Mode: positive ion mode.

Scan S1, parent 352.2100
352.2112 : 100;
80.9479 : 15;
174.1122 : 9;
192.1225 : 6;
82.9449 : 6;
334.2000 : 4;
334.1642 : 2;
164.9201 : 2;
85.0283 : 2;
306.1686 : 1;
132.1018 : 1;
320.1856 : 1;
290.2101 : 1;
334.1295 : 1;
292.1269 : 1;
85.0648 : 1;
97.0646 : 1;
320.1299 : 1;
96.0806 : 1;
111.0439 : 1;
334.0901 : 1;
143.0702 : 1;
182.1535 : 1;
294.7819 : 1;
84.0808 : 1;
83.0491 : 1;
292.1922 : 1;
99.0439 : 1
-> Neutral losses: H2O to 334.2000. Low-mass fragments fit 174.1122 C8H16NO3+, 143.0702 C7H11O3+, 132.1018 C6H14NO2+, 111.0439 C6H7O2+, 99.0439 C5H7O2+, 97.0646 C6H9O+, 96.0806 C6H10N+, 85.0648 C5H9O+, 85.0283 C4H5O2+, 84.0808 C5H10N+, 83.0491 C5H7O+. tR 39 s.

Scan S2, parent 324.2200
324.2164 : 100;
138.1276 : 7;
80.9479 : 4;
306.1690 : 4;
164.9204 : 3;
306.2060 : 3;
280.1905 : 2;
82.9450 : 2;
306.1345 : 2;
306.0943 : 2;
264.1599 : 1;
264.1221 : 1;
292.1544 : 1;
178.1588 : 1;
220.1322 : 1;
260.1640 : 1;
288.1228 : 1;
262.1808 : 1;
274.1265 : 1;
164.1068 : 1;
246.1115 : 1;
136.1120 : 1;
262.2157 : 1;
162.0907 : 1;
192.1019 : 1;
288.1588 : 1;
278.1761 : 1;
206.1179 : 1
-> Low-mass fragments fit 138.1276 C9H16N+, 136.1120 C9H14N+. tR 40 s.

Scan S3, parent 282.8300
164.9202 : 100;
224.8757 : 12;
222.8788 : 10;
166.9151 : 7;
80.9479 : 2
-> Likely inorganic or metal-containing ion. Confidence 0.80. tR 44 s.
